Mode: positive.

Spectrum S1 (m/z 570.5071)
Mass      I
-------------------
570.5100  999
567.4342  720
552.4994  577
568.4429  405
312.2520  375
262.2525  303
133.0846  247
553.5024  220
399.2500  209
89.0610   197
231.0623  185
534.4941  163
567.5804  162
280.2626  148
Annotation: Composition C34H68NO5+; not identified further. A better scan would help confirm this. Elutes at 534 s.

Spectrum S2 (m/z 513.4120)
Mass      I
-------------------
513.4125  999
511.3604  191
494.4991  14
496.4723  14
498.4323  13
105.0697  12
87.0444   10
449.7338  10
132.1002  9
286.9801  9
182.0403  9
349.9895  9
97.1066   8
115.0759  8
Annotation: Tentative composition C28H58NaO6+. Another ion of the same compound would help confirm this. Elutes at 511 s.

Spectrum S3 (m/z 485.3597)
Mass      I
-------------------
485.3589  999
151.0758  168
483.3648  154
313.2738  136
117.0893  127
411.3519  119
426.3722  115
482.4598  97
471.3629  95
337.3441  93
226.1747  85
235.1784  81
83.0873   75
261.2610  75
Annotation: Composition C29H50NaO4+; not identified further. Another ion of the same compound would help confirm this. Elutes at 511 s.

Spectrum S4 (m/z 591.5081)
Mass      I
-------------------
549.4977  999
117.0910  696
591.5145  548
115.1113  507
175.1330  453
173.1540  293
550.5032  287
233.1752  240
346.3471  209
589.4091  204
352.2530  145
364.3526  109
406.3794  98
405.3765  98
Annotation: Candidate ion formulas, none certain: C36H67N2O4+ (59% of fragment height). Mass differences fit C2H2O to 549.4977. Small ions: 173.1540 C10H21O2+, 117.0910 C6H13O2+. Elutes at 527 s.

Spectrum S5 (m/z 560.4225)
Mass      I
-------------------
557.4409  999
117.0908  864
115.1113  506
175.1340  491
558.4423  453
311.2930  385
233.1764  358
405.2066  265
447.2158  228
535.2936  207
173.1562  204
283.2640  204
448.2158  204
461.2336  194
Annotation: Unknown. Elutes at 513 s.

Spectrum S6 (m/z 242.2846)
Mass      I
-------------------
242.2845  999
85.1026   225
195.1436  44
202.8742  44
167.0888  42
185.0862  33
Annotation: Composition C16H36N+; not identified further. Elutes at 511 s.

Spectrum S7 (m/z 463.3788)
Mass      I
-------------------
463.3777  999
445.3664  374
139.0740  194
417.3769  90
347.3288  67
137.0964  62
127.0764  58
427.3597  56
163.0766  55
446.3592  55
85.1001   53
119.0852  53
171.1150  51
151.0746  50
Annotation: Tentative composition C29H51O4+. Elutes at 510 s.

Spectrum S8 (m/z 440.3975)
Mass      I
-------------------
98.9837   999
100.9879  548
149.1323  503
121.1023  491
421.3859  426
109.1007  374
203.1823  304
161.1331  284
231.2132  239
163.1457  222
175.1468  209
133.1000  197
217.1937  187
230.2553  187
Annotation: Small ions: 161.1331 C12H17+, 149.1323 C11H17+, 109.1007 C8H13+. Elutes at 533 s.

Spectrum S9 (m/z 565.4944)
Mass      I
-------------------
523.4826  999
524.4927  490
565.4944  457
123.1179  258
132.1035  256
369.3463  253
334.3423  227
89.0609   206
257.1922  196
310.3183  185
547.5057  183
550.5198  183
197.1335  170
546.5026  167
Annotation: Candidate ion formulas, none certain: C34H65N2O4+ (32% of fragment height). Elutes at 525 s.

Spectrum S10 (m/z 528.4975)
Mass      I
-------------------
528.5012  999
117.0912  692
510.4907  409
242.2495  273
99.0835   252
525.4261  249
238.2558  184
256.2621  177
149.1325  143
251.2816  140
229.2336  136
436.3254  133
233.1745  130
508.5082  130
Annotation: Tentative composition C32H66NO4+. Elutes at 529 s.

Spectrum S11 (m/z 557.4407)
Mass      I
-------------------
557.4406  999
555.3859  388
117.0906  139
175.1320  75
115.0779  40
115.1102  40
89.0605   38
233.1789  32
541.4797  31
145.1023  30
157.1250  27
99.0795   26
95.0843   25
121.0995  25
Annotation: Tentative composition C30H62NaO7+. Another ion of the same compound would help confirm this. Elutes at 512 s.

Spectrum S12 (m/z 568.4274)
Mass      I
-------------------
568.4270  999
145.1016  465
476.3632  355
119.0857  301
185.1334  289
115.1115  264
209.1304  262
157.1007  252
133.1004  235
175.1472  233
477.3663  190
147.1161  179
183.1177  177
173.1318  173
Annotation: Mass differences fit C3H9NO2 to 477.3663. Small ions: 157.1007 C12H13+, 145.1016 C11H13+, 119.0857 C9H11+. Elutes at 511 s.

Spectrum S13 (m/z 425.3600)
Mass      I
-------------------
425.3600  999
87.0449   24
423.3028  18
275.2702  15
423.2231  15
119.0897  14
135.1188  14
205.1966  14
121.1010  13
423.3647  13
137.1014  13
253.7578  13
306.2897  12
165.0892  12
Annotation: Composition C24H50NaO4+; not identified further. Another ion of the same compound would help confirm this. Elutes at 514 s.

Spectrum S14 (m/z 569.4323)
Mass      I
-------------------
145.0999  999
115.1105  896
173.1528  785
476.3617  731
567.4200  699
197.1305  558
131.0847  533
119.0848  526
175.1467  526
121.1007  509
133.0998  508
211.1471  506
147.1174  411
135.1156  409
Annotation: Small ions: 147.1174 C11H15+, 121.1007 C9H13+. Elutes at 512 s.

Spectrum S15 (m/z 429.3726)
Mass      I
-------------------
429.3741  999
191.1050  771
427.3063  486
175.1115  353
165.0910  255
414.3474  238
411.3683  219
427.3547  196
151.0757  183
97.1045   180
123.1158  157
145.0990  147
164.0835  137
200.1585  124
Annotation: Tentative composition C29H49O2+. Elutes at 510 s.

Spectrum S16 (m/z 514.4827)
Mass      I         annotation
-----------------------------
496.4734  999       C31H62NO3+ (loss of H2O)
514.4831  882       C31H64NO4+ (precursor)
98.9838   532
497.4755  422
224.2368  281       C15H30N+
242.2471  252       C15H32NO+
435.3607  205
478.4588  135
116.9921  97
267.1731  96
272.2593  78        C16H34NO2+
128.0706  70        C6H10NO2+
439.3732  64
436.3654  61
Annotation: Probably Cer 31:0;O3, C31H63NO4, as [M+H]+. Estimated probability 0.78. Elutes at 532 s.

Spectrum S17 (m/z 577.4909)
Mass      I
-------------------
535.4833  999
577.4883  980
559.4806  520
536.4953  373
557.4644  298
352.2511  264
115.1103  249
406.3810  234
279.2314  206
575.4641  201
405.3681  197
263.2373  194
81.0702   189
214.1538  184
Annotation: Mass differences fit H2O to 559.4806. Small ions: 81.0702 C6H9+. Elutes at 516 s.

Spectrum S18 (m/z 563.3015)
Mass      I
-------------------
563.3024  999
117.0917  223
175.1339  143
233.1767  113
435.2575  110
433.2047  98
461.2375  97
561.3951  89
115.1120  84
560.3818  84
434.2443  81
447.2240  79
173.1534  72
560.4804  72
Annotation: Small ions: 117.0917 C6H13O2+, 115.1120 C7H15O+. Elutes at 514 s.

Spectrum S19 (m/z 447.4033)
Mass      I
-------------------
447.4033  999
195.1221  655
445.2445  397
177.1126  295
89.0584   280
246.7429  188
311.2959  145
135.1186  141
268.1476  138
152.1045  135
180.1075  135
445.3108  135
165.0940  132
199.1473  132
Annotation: Composition C26H55O5+; not identified further. A better scan would help confirm this. Elutes at 513 s.

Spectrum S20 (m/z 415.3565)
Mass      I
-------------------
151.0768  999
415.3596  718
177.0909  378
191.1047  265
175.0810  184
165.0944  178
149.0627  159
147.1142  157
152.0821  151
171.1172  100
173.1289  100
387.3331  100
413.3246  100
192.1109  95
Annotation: Tentative composition C28H47O2+. A better scan would help confirm this. Elutes at 528 s.

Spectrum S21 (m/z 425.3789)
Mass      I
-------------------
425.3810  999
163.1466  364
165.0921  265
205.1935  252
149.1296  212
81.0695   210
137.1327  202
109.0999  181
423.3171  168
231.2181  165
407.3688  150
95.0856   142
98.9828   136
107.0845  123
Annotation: Mass differences fit H2O to 407.3688. Small ions: 137.1327 C10H17+, 95.0856 C7H11+, 81.0695 C6H9+. Elutes at 527 s.

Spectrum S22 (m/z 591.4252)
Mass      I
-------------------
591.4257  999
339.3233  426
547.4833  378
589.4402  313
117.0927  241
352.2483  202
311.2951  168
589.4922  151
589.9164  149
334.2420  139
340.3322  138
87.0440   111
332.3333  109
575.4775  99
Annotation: Tentative composition C35H59O7+. Elutes at 517 s.

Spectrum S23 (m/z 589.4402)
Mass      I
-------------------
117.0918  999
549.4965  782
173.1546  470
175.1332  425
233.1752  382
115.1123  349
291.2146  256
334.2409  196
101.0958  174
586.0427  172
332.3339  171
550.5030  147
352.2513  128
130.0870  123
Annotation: Small ions: 130.0870 C6H12NO2+, 117.0918 C6H13O2+, 115.1123 C7H15O+. Elutes at 526 s.

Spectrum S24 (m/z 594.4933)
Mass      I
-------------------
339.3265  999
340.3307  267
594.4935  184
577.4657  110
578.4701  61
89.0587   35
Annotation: C32H68NO8+; most likely C32H64O8 as [M+NH4]+. No structure assigned. Some main peaks are unassigned, so the spectrum may be mixed. Elutes at 521 s.

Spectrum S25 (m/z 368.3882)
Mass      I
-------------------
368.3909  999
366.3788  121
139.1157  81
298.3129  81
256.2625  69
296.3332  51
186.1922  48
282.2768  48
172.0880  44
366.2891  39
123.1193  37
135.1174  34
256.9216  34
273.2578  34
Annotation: Composition C24H50NO+; not identified further. A better scan would help confirm this. Elutes at 534 s.

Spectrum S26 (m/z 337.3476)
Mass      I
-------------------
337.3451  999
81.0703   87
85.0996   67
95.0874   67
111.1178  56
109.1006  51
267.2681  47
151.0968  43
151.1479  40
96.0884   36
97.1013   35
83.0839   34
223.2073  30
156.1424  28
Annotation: Tentative composition C23H45O+. A better scan would help confirm this. Elutes at 520 s.

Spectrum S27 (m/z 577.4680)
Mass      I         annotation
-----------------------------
339.3262  999       C22H43O2+
340.3292  229
559.4727  148
557.4548  84
334.2378  68
341.3335  56
560.4778  53
279.2341  50
561.4957  48
575.4754  48
85.1026   45
133.0828  44
352.2480  42
89.0598   41
Annotation: Tentative composition C32H65O8+. A better scan would help confirm this. Estimated probability 0.90. Elutes at 519 s.
Structure candidates for C32H64O8 [M+H]+, most likely first: CCCCCCCCCCCCCCCCCC(=O)OCCCCOCCOCCOCCOCCOCCO (17%) | CCCCCCCCC=CCCCCCCCCOCCOCCOCCOCCOCCOCCOCCO (3%) | not listed (80%)

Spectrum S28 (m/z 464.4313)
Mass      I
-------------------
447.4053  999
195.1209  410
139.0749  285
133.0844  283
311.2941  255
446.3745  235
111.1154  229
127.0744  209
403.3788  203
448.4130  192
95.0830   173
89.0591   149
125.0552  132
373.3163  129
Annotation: Tentative composition C26H58NO5+. Elutes at 512 s.

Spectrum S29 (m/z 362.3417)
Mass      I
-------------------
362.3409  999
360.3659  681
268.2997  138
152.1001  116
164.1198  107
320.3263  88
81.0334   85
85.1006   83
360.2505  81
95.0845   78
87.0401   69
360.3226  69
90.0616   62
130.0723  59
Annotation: Composition C24H44NO+; not identified further. A better scan would help confirm this. Elutes at 531 s.

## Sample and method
Source: Homo sapiens
Instrument: maXis
Study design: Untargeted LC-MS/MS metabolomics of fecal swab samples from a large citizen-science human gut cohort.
Material: feces
Extract: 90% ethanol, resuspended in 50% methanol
Project: AmericanGut3K dataset
Tags: Fecal
